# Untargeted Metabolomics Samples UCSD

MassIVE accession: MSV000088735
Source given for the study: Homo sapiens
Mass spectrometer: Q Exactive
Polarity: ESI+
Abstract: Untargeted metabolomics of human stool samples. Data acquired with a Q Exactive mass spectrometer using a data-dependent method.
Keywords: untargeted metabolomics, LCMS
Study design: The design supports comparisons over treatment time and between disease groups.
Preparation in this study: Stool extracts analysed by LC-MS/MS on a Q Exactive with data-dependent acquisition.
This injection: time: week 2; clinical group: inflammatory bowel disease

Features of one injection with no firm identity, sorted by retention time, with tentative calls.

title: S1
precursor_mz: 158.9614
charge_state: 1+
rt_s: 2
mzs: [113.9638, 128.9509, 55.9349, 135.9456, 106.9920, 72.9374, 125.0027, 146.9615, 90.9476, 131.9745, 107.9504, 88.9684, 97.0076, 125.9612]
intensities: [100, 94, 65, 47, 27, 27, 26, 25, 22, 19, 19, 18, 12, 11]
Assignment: Likely inorganic or metal-containing ion. (p = 0.80)

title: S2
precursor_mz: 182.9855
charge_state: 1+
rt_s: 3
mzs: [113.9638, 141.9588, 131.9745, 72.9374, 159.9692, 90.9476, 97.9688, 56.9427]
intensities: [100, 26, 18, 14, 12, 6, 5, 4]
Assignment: Likely inorganic or metal-containing ion. (p = 0.80)

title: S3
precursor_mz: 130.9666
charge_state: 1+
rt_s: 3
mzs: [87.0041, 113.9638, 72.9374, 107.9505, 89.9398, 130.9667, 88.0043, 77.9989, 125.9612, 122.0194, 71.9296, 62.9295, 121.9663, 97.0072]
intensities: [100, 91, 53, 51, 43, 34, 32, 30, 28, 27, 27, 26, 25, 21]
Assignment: Probably not a sample metabolite as such: iron adduct ion, FeC2H5NO2+. (p = 0.97)

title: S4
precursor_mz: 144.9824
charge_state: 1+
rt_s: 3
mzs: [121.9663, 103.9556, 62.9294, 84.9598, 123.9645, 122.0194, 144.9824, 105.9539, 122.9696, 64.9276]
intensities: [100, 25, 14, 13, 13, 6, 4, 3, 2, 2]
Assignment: Likely inorganic or metal-containing ion. (p = 0.80)

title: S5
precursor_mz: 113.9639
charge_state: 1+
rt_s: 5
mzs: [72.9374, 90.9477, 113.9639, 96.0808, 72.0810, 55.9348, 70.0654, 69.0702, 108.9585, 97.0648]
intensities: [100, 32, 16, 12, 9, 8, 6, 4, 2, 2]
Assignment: Probably not a sample metabolite as such: iron adduct ion, FeC2H4NO+. (p = 0.97)

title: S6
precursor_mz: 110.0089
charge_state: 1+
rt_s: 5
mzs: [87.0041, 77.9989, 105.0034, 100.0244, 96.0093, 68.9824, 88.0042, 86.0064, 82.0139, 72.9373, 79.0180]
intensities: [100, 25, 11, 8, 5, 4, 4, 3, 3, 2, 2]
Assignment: Probably not a sample metabolite as such: magnesium adduct ion, MgC3H4NO2+. (p = 0.94)

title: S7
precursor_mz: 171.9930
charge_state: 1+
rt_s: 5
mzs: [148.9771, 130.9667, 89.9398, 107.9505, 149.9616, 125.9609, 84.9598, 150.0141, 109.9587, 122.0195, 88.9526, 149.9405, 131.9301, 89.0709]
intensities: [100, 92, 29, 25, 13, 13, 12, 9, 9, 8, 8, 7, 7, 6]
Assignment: Likely inorganic or metal-containing ion. (p = 0.80)

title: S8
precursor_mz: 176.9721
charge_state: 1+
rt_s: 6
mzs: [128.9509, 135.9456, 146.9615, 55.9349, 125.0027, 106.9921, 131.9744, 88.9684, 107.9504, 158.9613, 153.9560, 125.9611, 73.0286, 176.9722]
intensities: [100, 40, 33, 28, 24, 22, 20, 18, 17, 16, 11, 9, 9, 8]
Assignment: Likely inorganic or metal-containing ion. (p = 0.80)

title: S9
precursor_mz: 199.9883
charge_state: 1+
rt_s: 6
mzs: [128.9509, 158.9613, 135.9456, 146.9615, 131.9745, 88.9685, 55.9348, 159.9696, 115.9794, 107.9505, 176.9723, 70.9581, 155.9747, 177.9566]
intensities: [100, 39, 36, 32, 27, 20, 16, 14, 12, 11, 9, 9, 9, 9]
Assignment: Likely inorganic or metal-containing ion. (p = 0.80)

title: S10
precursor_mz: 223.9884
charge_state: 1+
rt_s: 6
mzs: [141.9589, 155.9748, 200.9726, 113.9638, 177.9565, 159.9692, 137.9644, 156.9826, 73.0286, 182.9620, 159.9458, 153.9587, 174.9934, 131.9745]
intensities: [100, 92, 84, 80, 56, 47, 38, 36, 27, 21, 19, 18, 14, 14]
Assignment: Likely inorganic or metal-containing ion. (p = 0.80)

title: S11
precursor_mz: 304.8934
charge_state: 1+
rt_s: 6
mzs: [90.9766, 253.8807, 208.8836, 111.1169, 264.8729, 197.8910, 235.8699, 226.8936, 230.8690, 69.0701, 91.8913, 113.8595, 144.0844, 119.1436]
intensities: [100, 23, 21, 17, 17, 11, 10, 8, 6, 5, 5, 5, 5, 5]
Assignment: Likely inorganic or metal-containing ion. (p = 0.80)

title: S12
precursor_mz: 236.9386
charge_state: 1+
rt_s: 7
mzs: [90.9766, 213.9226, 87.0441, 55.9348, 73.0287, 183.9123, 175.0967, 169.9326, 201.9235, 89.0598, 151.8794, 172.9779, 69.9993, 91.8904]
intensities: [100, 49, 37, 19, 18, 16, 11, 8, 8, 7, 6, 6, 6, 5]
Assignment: Likely inorganic or metal-containing ion. (p = 0.80)

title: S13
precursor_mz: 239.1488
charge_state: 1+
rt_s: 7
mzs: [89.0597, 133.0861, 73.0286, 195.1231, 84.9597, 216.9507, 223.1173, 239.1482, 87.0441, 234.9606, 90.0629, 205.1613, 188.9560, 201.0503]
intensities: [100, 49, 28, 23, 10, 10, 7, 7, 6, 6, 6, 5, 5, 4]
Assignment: [M+H]+ of C10H22O6; best candidate, uncertain: pentaethylene glycol, OCCOCCOCCOCCOCCO. Class: Organooxygen compounds. (p = 0.61).
Peak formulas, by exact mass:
  239.1482 precursor
  223.1173 C9H19O6+ loss of CH4
  195.1231 C8H19O5+ loss of C2H4O
  133.0861 C6H13O3+ loss of C4H10O3
  89.0597 C4H9O2+ loss of C6H14O4
  87.0441 C4H7O2+ loss of C6H16O4
  73.0286 C3H5O2+ loss of C7H18O4
Structure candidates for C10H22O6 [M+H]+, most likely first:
  61% pentaethylene glycol, OCCOCCOCCOCCOCCO
  39% none of these

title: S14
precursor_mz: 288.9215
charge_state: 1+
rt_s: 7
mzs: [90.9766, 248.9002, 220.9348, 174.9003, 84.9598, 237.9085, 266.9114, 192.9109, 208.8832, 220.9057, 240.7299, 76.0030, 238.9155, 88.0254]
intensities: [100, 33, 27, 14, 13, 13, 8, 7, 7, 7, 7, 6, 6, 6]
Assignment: Likely inorganic or metal-containing ion. (p = 0.80)

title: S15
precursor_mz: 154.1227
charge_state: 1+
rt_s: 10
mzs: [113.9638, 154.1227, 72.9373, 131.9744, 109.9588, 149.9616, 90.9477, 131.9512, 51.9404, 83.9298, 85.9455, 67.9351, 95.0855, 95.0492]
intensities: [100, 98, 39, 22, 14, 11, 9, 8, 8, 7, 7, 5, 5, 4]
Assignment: Likely inorganic or metal-containing ion. (p = 0.80)

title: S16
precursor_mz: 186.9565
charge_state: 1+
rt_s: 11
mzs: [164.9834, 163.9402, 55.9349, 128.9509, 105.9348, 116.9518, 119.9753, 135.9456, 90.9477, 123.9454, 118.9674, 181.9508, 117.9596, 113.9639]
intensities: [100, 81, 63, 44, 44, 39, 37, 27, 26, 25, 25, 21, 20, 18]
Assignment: Likely inorganic or metal-containing ion. (p = 0.80)

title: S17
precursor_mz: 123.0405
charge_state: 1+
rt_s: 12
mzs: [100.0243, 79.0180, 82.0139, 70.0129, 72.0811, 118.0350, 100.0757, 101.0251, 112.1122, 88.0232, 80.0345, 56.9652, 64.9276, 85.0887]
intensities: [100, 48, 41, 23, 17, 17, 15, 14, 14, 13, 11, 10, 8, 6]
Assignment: Probably not a sample metabolite as such: magnesium adduct ion, MgC4H7N2O+. A better scan would help confirm this. (p = 0.85)

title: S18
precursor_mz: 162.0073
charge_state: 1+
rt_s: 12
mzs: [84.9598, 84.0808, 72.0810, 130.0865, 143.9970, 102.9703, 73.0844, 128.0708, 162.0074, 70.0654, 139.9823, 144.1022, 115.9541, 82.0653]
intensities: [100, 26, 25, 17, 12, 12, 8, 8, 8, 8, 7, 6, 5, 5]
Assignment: Likely inorganic or metal-containing ion. A better scan would help confirm this. (p = 0.78)

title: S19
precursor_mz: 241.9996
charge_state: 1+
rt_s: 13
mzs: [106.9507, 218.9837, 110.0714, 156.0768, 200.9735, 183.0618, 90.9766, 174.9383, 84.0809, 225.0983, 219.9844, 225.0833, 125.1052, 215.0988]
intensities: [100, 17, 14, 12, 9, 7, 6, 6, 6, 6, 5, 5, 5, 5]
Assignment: Likely inorganic or metal-containing ion. A better scan would help confirm this. (p = 0.78)

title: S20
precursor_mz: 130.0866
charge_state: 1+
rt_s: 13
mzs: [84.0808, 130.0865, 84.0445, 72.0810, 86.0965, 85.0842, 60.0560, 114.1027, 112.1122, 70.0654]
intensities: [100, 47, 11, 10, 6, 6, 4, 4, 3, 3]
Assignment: [M+H]+ of C6H11NO2; best candidate, uncertain: Pipecolic acid, O=C(O)C1CCCCN1. (p = 0.63).
Peak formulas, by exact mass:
  130.0865 precursor
  86.0965 C5H12N+ loss of CO2
  84.0808 C5H10N+ loss of CH2O2
  84.0445 C4H6NO+ loss of C2H6O
  72.0810 C4H10N+ loss of C2H2O2
Structure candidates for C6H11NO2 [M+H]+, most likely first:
  63% Pipecolic acid, O=C(O)C1CCCCN1
  37% none of these

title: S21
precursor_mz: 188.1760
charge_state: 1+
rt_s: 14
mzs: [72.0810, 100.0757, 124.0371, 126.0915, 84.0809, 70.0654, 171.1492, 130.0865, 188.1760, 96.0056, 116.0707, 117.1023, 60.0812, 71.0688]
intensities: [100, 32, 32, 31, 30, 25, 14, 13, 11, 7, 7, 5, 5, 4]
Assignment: [M+H]+ of C9H21N3O; best candidate, uncertain: N1-Acetylspermidine, CC(=O)NCCCNCCCCN. (p = 0.59).
Peak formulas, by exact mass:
  188.1760 precursor
  171.1492 C9H19N2O+ loss of NH3
  117.1023 C5H13N2O+ loss of C4H9N
  100.0757 C5H10NO+ loss of C4H12N2
  84.0809 C5H10N+ loss of C4H12N2O
  72.0810 C4H10N+ loss of C5H12N2O
  70.0654 C4H8N+ loss of C5H14N2O
  60.0812 C3H10N+ loss of C6H12N2O
Structure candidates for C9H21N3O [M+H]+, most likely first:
  59% N1-Acetylspermidine, CC(=O)NCCCNCCCCN
  3% N8-Acetylspermidine, CC(=O)NCCCCNCCCN
  38% none of these

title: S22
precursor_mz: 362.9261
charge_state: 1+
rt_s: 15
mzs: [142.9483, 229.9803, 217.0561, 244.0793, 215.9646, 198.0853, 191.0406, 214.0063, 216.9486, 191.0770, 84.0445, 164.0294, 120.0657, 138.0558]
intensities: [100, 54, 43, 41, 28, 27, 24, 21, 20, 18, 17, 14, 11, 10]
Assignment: Likely inorganic or metal-containing ion. A better scan would help confirm this. (p = 0.78)

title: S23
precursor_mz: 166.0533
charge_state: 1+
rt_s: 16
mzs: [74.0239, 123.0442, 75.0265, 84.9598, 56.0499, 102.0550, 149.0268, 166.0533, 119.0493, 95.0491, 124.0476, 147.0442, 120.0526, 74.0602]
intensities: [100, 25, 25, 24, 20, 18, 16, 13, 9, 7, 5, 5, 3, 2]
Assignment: [M+H]+ of C5H11NO3S, probably Methionine sulfoxide, C[S+]([O-])CCC(N)C(=O)O. (p = 0.83).
Peak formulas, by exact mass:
  166.0533 precursor
  149.0268 C5H9O3S+ loss of NH3
  102.0550 C4H8NO2+ loss of CH4OS
  74.0239 C2H4NO2+ loss of C3H8OS
  56.0499 C3H6N+ loss of C2H6O3S
Structure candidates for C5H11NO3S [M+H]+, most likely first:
  83% Methionine sulfoxide, C[S+]([O-])CCC(N)C(=O)O
  17% none of these

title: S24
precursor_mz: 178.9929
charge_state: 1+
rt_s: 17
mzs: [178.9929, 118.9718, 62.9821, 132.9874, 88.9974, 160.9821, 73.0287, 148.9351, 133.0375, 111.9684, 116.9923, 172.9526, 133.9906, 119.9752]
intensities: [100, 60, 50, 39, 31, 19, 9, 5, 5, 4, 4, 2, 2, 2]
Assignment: Neutral losses: H2O to 160.9821, CH2O2 to 132.9874, C2H4O2 to 118.9718.

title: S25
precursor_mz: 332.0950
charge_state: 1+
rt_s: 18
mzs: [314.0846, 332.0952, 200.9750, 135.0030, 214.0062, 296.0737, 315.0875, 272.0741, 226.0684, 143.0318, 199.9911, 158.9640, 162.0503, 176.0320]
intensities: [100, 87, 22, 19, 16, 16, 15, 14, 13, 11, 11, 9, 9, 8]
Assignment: [M+Na]+ of C11H19NO9; best candidate, uncertain: N-acetylneuraminate, CC(=O)NC1C(O)CC(O)(C(=O)O)OC1C(O)C(O)CO. (p = 0.58).
Peak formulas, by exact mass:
  332.0952 precursor
  314.0846 C11H17NNaO8+ loss of H2O
  272.0741 C9H15NNaO7+ loss of C2H4O2
  226.0684 C8H13NNaO5+ loss of C3H6O4
  143.0318 C4H8NaO4+ loss of C7H11NO5
Structure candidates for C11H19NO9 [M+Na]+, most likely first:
  58% N-acetylneuraminate, CC(=O)NC1C(O)CC(O)(C(=O)O)OC1C(O)C(O)CO
  42% none of these

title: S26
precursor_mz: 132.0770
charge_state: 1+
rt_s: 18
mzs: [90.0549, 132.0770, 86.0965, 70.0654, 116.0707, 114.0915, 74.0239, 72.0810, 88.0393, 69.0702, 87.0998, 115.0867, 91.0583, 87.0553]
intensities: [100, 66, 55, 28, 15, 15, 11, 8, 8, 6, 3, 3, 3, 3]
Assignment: [M+H]+ of C4H9N3O2, probably Creatine, CN(CC(=O)O)C(=N)N.

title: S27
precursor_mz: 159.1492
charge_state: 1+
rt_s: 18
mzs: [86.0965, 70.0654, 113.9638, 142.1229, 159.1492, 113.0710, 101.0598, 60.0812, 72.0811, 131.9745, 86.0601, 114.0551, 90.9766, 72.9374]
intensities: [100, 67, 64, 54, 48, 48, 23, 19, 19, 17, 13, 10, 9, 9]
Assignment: [M+H]+ of C8H18N2O, probably C3:0 Cadaverine, CCC(=O)NCCCCCN. (p = 0.89).
Peak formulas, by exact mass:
  159.1492 precursor
  142.1229 C8H16NO+ loss of NH3
  86.0965 C5H12N+ loss of C3H7NO
  86.0601 C4H8NO+ loss of C4H11N
  72.0811 C4H10N+ loss of C4H9NO
  70.0654 C4H8N+ loss of C4H11NO
  60.0812 C3H10N+ loss of C5H9NO
Structure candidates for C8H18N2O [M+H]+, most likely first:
  89% C3:0 Cadaverine, CCC(=O)NCCCCCN
  11% none of these

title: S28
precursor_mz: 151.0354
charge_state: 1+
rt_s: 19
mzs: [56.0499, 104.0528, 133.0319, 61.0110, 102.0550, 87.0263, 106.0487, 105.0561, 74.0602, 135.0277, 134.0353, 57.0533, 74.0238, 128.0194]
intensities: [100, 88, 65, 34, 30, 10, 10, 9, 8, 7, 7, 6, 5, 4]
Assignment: Probably not a sample metabolite as such: magnesium adduct ion, MgC5H7N2O2+. A better scan would help confirm this. (p = 0.77)

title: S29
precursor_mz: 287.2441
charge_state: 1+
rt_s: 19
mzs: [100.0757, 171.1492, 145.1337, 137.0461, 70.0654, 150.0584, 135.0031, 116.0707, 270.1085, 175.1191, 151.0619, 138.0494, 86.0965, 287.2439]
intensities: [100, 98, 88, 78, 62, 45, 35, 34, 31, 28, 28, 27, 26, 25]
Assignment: [M+H]+ of C14H30N4O2; best candidate, uncertain: N1,N12-Diacetylspermine, CC(=O)NCCCNCCCCNCCCNC(C)=O. A better scan would help confirm this. (p = 0.65).
Peak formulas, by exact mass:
  287.2439 precursor
  175.1191 C6H15N4O2+ loss of C8H16
  171.1492 C9H19N2O+ loss of C5H12N2O
  145.1337 C7H17N2O+ loss of C7H14N2O
  116.0707 C5H10NO2+ loss of C9H21N3
  100.0757 C5H10NO+ loss of C9H21N3O
  86.0965 C5H12N+
  70.0654 C4H8N+
Structure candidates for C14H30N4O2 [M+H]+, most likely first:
  65% N1,N12-Diacetylspermine, CC(=O)NCCCNCCCCNCCCNC(C)=O
  35% none of these
